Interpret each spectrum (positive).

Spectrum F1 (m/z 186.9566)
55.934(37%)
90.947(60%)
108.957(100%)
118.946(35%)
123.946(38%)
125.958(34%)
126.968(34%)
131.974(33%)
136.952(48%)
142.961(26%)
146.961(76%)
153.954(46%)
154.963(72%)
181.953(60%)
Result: Likely inorganic or metal-containing ion. Estimated probability 0.80. Elutes at 34 s.

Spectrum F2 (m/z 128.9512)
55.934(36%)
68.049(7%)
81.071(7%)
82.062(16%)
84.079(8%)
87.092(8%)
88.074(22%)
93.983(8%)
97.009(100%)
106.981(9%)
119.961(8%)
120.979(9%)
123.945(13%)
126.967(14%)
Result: Unassigned. Elutes at 42 s.

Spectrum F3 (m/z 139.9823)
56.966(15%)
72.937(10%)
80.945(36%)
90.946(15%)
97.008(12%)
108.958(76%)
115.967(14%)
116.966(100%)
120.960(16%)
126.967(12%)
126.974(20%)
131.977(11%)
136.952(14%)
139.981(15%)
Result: Likely inorganic or metal-containing ion. Estimated probability 0.65. Elutes at 36 s.

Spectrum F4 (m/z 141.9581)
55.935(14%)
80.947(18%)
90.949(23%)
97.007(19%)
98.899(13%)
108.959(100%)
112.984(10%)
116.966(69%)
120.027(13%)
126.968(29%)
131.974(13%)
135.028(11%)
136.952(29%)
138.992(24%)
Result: Likely inorganic or metal-containing ion. Estimated probability 0.80. Elutes at 36 s.

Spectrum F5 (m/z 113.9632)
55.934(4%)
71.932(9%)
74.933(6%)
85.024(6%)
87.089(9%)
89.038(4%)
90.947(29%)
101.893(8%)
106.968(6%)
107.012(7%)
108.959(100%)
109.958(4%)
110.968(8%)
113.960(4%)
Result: Likely inorganic or metal-containing ion. Estimated probability 0.80. Elutes at 27 s.

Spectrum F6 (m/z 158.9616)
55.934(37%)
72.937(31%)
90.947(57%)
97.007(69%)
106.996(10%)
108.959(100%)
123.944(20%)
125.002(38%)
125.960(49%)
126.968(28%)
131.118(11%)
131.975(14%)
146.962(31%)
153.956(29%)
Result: Likely inorganic or metal-containing ion. Estimated probability 0.80. Elutes at 32 s.

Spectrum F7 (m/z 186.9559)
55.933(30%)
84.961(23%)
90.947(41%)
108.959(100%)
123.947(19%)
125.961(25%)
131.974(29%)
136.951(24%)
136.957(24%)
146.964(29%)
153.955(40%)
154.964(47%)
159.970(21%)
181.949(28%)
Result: Likely inorganic or metal-containing ion. Estimated probability 0.80. Elutes at 45 s.

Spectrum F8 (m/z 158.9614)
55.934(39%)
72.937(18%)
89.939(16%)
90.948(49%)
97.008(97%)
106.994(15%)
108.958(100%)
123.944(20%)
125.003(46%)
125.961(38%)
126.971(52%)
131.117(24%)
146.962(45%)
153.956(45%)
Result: Likely inorganic or metal-containing ion. Estimated probability 0.80. Elutes at 21 s.

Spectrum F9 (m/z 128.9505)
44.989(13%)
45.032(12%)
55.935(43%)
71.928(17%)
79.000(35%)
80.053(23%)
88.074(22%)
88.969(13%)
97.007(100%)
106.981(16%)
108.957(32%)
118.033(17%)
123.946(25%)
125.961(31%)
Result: Tentative composition C2H3Cl2O2+. Some main peaks are unassigned, so the spectrum may be mixed. Elutes at 28 s.

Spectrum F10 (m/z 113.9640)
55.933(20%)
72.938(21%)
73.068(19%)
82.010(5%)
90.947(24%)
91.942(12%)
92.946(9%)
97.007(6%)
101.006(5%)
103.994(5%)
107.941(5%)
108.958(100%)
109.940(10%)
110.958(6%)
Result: Likely inorganic or metal-containing ion. Estimated probability 0.80. Elutes at 39 s.

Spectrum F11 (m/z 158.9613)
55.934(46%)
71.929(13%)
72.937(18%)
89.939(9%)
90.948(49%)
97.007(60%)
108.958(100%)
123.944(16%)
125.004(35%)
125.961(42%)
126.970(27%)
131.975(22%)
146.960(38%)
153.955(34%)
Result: Likely inorganic or metal-containing ion. Estimated probability 0.80. Elutes at 31 s.

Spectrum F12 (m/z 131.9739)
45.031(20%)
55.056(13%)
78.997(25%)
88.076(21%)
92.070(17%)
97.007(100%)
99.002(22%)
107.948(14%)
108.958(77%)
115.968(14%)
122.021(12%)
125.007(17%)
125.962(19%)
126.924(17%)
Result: Not annotated. Elutes at 25 s.

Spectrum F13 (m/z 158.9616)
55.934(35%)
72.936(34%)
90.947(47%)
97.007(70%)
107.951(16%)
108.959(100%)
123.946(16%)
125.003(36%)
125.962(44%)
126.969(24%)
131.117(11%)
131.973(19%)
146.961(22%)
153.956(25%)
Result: Likely inorganic or metal-containing ion. Estimated probability 0.80. Elutes at 45 s.

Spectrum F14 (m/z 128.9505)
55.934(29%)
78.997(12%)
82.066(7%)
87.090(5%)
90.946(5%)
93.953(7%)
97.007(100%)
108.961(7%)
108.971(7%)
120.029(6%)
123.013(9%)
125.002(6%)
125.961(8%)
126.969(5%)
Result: Tentative composition C2H3Cl2O2+. This scan alone may not settle the call. Some main peaks are unassigned, so the spectrum may be mixed. Elutes at 38 s.

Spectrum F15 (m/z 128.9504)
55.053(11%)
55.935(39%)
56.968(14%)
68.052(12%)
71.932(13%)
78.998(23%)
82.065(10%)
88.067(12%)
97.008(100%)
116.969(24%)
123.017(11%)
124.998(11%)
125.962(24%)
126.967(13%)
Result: Tentative composition C2H3Cl2O2+. Some main peaks are unassigned, so the spectrum may be mixed. Elutes at 23 s.

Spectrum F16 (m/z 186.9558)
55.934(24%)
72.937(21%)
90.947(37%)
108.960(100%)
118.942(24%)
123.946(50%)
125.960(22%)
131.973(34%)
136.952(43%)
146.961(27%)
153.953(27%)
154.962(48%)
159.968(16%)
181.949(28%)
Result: Likely inorganic or metal-containing ion. Estimated probability 0.80. Elutes at 35 s.

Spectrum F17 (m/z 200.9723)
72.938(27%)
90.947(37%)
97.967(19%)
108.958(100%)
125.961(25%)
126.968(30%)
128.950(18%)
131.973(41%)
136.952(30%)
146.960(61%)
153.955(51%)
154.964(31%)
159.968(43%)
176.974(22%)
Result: Likely inorganic or metal-containing ion. Estimated probability 0.80. Elutes at 18 s.

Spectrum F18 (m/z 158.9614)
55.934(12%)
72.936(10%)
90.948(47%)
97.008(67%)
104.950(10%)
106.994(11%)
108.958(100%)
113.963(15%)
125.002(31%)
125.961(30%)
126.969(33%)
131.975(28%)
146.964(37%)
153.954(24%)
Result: Likely inorganic or metal-containing ion. Estimated probability 0.80. Elutes at 19 s.

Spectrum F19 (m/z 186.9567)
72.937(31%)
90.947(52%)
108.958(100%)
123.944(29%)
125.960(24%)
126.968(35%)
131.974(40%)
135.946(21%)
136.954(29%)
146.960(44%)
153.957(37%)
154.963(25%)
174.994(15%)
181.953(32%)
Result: Likely inorganic or metal-containing ion. Estimated probability 0.80. Elutes at 21 s.

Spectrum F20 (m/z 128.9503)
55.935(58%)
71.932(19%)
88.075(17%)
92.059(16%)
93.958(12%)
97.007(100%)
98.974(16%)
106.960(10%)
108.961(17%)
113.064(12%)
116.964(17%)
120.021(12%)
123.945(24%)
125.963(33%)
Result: Tentative composition C2H3Cl2O2+. Some main peaks are unassigned, so the spectrum may be mixed. Elutes at 26 s.

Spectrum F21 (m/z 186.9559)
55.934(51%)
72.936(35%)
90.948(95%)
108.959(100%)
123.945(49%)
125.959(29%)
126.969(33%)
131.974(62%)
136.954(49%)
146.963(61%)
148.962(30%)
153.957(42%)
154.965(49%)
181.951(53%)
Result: Likely inorganic or metal-containing ion. Estimated probability 0.80. Elutes at 34 s.

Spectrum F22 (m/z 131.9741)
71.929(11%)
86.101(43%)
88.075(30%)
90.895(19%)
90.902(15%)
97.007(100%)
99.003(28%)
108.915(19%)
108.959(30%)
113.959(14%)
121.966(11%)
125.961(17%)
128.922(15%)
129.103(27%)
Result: No confident match or formula. Elutes at 26 s.

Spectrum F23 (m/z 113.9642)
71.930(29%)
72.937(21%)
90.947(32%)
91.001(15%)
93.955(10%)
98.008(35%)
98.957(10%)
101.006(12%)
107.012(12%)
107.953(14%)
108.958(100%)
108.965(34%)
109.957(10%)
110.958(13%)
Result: Likely inorganic or metal-containing ion. Estimated probability 0.65. Elutes at 37 s.

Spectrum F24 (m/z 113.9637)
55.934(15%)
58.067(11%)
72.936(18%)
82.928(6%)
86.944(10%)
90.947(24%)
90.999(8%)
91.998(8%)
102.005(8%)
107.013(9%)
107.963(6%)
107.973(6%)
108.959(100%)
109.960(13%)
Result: Likely inorganic or metal-containing ion. Estimated probability 0.80. Elutes at 39 s.

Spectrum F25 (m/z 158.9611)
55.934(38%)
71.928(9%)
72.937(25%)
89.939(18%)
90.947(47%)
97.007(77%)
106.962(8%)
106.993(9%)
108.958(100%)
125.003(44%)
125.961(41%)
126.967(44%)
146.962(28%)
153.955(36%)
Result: Likely inorganic or metal-containing ion. Estimated probability 0.80. Elutes at 43 s.

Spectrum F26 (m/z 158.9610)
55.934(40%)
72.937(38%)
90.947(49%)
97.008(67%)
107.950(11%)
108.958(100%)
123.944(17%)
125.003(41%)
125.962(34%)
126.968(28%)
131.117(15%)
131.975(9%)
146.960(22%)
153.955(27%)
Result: Likely inorganic or metal-containing ion. Estimated probability 0.80. Elutes at 33 s.

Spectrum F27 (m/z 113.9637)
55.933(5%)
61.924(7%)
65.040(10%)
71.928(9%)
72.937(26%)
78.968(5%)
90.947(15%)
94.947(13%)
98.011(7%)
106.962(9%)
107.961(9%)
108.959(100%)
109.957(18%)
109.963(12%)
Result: Likely inorganic or metal-containing ion. Estimated probability 0.80. Elutes at 26 s.

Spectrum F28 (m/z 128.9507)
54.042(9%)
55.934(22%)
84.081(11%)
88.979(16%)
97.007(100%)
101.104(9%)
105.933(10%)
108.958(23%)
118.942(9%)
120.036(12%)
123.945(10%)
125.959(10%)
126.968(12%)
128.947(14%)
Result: Not annotated. Elutes at 40 s.

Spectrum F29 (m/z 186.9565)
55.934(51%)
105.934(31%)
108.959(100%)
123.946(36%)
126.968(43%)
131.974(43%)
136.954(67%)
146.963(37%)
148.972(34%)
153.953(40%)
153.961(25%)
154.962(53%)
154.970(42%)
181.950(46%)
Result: Likely inorganic or metal-containing ion. Estimated probability 0.80. Elutes at 22 s.

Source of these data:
Mass spectrometer: UHPLC-ESI-MS qTof
Run type: blank
Data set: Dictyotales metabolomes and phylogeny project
